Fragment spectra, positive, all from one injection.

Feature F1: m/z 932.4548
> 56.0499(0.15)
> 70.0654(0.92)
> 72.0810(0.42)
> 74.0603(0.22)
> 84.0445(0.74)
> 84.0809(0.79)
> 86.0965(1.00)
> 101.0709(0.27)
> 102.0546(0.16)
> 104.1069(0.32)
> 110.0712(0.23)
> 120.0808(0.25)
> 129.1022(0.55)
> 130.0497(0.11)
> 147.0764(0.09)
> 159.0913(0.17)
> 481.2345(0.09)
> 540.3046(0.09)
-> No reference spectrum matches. No confident formula. Fragments with one fitting formula: 159.0913 C10H11N2+, 147.0764 C5H11N2O3+, 130.0497 C5H8NO3+, 129.1022 C6H13N2O+, 120.0808 C8H10N+, 110.0712 C5H8N3+, 104.1069 C5H14NO+, 102.0546 C4H8NO2+, 101.0709 C4H9N2O+, 86.0965 C5H12N+, 84.0809 C5H10N+, 84.0445 C4H6NO+, 74.0603 C3H8NO+, 72.0810 C4H10N+, 70.0654 C4H8N+, 56.0499 C3H6N+. Commonly read as 159.0913 (tryptophan immonium), 120.0808 (phenylalanine immonium), 110.0712 (histidine immonium), though other structures fit. tR 5.8 min.

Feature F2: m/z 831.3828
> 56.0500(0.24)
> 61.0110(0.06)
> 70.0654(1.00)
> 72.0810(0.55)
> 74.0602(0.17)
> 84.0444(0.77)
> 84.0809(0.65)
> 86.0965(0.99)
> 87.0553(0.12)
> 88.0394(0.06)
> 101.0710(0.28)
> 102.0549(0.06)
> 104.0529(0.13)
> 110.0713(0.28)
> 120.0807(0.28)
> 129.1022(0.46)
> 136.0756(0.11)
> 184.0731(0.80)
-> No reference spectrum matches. No confident formula. Fragments with one fitting formula: 136.0756 C8H10NO+, 129.1022 C6H13N2O+, 120.0807 C8H10N+, 110.0713 C5H8N3+, 102.0549 C4H8NO2+, 101.0710 C4H9N2O+, 88.0394 C3H6NO2+, 87.0553 C3H7N2O+, 86.0965 C5H12N+, 84.0809 C5H10N+, 84.0444 C4H6NO+, 74.0602 C3H8NO+, 72.0810 C4H10N+, 70.0654 C4H8N+, 56.0500 C3H6N+. Commonly read as 120.0807 (phenylalanine immonium), 110.0713 (histidine immonium), 84.0809 (lysine or pipecolate immonium), though other structures fit. tR 5.8 min.

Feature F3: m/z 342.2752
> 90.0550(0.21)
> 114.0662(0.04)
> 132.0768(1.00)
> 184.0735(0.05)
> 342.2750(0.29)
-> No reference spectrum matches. Tentative formulas, best first: C18H36N3O3+ (score 0.79, explains 81%). If right, neutral C18H35N3O3, [M+H]+. Under C18H36N3O3+: assigned ions: 132.0768 C4H10N3O2+, 90.0550 C3H8NO2+. tR 5.9 min.

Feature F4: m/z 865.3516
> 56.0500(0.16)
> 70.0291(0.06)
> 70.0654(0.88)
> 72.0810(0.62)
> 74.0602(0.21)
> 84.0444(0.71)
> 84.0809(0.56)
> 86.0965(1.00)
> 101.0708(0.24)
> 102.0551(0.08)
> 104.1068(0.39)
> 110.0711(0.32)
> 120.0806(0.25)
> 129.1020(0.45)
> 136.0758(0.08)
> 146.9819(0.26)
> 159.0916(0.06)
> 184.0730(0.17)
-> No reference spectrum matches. No confident formula. Fragments with one fitting formula: 159.0916 C10H11N2+, 136.0758 C8H10NO+, 120.0806 C8H10N+, 110.0711 C5H8N3+, 104.1068 C5H14NO+, 102.0551 C4H8NO2+, 101.0708 C4H9N2O+, 86.0965 C5H12N+, 84.0809 C5H10N+, 84.0444 C4H6NO+, 74.0602 C3H8NO+, 72.0810 C4H10N+, 70.0654 C4H8N+, 70.0291 C3H4NO+, 56.0500 C3H6N+. Commonly read as 120.0806 (phenylalanine immonium), 110.0711 (histidine immonium), 104.1068 (choline), though other structures fit. tR 6.0 min.

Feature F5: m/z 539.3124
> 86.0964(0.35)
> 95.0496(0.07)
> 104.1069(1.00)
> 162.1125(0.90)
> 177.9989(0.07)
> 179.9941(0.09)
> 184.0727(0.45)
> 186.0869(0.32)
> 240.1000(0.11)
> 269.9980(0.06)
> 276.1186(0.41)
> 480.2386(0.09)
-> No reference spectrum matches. Tentative formulas, best first: C26H48N2NaO6S+ (score 0.15, explains 100%). Fragments with one fitting formula: 162.1125 C7H16NO3+, 104.1069 C5H14NO+, 95.0496 C6H7O+, 86.0964 C5H12N+. Commonly read as 104.1069 (choline), though other structures fit. tR 6.0 min.

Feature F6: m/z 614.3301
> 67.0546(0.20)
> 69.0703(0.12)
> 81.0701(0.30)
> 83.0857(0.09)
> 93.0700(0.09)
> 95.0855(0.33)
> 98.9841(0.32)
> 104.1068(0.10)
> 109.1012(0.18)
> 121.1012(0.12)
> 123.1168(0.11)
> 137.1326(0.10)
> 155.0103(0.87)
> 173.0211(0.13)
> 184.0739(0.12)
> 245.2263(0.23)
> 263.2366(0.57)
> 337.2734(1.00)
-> A weak lead: LPI 18:2, C27H49O12P, [M+NH4]+. Confidence 0.64. tR 6.0 min.
Annotated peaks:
  337.2734 C21H37O3+
  263.2366 C18H31O+
  245.2263 C18H29+
  184.0739 C5H15NO4P+
  173.0211 C3H10O6P+
  155.0103 C3H8O5P+
  137.1326 C10H17+
  123.1168 C9H15+
  121.1012 C9H13+
  109.1012 C8H13+
  98.9841 H4O4P+
  95.0855 C7H11+
  93.0700 C7H9+
  83.0857 C6H11+
  81.0701 C6H9+
  69.0703 C5H9+
  67.0546 C5H7+

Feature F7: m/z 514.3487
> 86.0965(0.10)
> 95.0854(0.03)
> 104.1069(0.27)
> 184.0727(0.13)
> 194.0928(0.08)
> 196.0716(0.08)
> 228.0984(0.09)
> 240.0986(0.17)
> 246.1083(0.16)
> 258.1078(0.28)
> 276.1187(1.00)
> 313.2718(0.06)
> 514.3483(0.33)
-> C26H48N3O7+; most likely C26H47N3O7 as [M+H]+. No structure assigned. Likely class: Carboxylic acids and derivatives. Confidence 0.89. tR 6.1 min.
Annotated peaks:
  514.3483 C26H48N3O7+ (precursor)
  276.1187 C10H18N3O6+
  258.1078 C10H16N3O5+
  246.1083 C9H16N3O5+
  240.0986 C10H14N3O4+
  228.0984 C9H14N3O4+
  196.0716 C8H10N3O3+
  194.0928 C9H12N3O2+
  184.0727 C9H12O4+•
  104.1069 C5H14NO+
  86.0965 C5H12N+

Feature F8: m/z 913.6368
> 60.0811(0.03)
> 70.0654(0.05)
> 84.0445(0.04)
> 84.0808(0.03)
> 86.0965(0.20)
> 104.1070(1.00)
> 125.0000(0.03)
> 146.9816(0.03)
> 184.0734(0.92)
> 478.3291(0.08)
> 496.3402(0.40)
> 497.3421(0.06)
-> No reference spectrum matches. No confident formula. Fragments with one fitting formula: 104.1070 C5H14NO+, 86.0965 C5H12N+. Commonly read as 104.1070 (choline), though other structures fit. tR 6.3 min.

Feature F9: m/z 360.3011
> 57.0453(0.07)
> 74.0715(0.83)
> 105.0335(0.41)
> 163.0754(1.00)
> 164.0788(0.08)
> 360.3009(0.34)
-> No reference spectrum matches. No confident formula. Fragments with one fitting formula: 74.0715 C2H8N3+, 57.0453 C2H5N2+. tR 6.5 min.

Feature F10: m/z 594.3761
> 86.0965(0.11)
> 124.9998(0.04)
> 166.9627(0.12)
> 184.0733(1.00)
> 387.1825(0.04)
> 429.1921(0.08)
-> A weak lead: PC 21:1;O, C29H56NO9P, [M+H]+. Confidence 0.53. tR 6.7 min.
Annotated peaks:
  184.0733 C5H15NO4P+
  86.0965 C5H12N+

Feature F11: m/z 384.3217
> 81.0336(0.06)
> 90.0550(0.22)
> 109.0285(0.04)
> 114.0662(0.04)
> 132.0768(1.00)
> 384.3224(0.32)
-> Best ion formula, uncertain: C21H42N3O3+. Likely class: Fatty Acyls. Confidence 0.56. tR 6.9 min.
Annotated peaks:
  384.3224 C21H42N3O3+ (precursor)
  132.0768 C4H10N3O2+
  114.0662 C4H8N3O+
  109.0285 C6H5O2+
  90.0550 C3H8NO2+
  81.0336 C5H5O+

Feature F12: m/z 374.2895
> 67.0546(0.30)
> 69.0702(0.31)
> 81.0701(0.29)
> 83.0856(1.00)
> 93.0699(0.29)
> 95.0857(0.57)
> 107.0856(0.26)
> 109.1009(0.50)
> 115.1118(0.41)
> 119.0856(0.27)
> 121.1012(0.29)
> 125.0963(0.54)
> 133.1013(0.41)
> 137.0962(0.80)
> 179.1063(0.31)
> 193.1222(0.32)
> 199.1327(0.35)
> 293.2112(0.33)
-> C20H40NO5+; most likely C20H36O5 as [M+NH4]+. No structure assigned. Confidence 0.80. tR 7.1 min.
Annotated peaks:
  293.2112 C18H29O3+
  199.1327 C11H19O3+
  193.1222 C12H17O2+
  179.1063 C11H15O2+
  137.0962 C9H13O+
  133.1013 C10H13+
  125.0963 C8H13O+
  121.1012 C9H13+
  119.0856 C9H11+
  115.1118 C7H15O+
  109.1009 C8H13+
  107.0856 C8H11+
  95.0857 C7H11+
  93.0699 C7H9+
  83.0856 C6H11+
  81.0701 C6H9+
  69.0702 C5H9+
  67.0546 C5H7+

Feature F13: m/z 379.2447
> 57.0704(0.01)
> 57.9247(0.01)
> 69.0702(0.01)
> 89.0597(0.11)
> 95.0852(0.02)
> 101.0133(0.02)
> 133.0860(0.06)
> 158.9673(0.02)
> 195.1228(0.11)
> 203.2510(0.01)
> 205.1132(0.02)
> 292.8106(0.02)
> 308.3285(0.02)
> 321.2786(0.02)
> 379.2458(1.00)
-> C20H36NaO5+; most likely C20H36O5 as [M+Na]+. No structure assigned. This ion alone may not settle the call. Confidence 0.75. tR 7.1 min.
Annotated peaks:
  379.2458 C20H36NaO5+ (precursor)
  195.1228 C8H19O5+
  95.0852 C7H11+
  69.0702 C5H9+
  57.0704 C4H9+

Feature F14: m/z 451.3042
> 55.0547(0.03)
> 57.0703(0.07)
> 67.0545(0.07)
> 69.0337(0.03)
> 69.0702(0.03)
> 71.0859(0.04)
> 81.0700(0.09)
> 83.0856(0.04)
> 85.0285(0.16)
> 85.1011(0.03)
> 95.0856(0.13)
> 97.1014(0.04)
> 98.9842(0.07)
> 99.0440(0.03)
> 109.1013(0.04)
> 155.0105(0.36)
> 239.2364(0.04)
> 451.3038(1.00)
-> Best ion formula, uncertain: C26H43O6+. A better scan would help confirm this. Confidence 0.72. tR 7.1 min.
Annotated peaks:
  451.3038 C26H43O6+ (precursor)
  239.2364 C16H31O+
  109.1013 C8H13+
  99.0440 C5H7O2+
  97.1014 C7H13+
  95.0856 C7H11+
  85.1011 C6H13+
  85.0285 C4H5O2+
  83.0856 C6H11+
  81.0700 C6H9+
  71.0859 C5H11+
  69.0702 C5H9+
  69.0337 C4H5O+
  67.0545 C5H7+
  57.0703 C4H9+
  55.0547 C4H7+

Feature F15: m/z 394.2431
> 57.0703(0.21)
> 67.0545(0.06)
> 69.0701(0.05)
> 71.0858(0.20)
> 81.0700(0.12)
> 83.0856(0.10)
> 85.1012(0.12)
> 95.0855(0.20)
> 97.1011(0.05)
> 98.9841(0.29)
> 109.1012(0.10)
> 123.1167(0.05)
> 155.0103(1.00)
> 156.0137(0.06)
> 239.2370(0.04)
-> Best ion formula, uncertain: C19H38O6P+. What was isolated is the M+1 isotope of that ion. Confidence 0.80. tR 7.2 min.
